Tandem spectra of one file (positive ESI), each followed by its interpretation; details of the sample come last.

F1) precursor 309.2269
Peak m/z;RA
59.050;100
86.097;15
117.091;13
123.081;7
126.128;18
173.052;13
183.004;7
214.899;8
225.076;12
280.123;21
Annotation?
By mass alone: 126.128 C8H16N+, 117.091 C6H13O2+, 86.097 C5H12N+, 59.050 C3H7O+. No formula scored well. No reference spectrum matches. Retention 3.1 min.

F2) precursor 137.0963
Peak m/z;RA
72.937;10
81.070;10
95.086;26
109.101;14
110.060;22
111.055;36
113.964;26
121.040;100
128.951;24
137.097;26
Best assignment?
Ion formula probably C9H13O+. A better scan would help confirm this. Some main peaks are unassigned, so the spectrum may be mixed. Retention 3.3 min.

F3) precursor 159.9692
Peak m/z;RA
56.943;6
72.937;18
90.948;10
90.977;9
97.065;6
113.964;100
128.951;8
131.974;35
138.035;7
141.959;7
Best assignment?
Likely inorganic or metal-containing ion. Estimated probability 0.80. Retention 3.2 min.

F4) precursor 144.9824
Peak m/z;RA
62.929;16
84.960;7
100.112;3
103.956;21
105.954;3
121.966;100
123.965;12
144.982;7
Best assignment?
Likely inorganic or metal-containing ion. Estimated probability 0.80. Retention 3.1 min.

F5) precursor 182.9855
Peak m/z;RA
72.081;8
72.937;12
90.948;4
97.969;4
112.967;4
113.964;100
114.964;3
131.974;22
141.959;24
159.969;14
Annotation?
Likely inorganic or metal-containing ion. Estimated probability 0.80. Retention 3.2 min.

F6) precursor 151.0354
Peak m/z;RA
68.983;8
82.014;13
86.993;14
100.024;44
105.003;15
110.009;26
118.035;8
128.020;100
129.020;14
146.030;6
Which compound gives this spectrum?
Reads as magnesium adduct ion (MgC5H7N2O2+). Estimated probability 0.79. Retention 3.2 min.

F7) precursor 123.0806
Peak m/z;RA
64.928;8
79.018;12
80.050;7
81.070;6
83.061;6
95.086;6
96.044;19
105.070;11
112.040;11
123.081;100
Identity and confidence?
C8H11O+; most likely C8H10O as [M+H]+. No structure assigned. Retention 3.1 min.

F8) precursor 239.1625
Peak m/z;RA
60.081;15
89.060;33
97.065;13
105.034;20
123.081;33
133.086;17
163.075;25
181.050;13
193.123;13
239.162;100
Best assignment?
By mass alone: 133.086 C6H13O3+, 123.081 C8H11O+, 97.065 C6H9O+, 89.060 C4H9O2+, 60.081 C3H10N+. No formula scored well. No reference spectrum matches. Retention 3.2 min.

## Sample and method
Acquired on: Q Exactive
Study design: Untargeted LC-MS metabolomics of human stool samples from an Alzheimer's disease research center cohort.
Sample metadata: run type: blank
Study: U19 Stanford ADRC Samples
Keywords: metabolomics, stool samples
Repository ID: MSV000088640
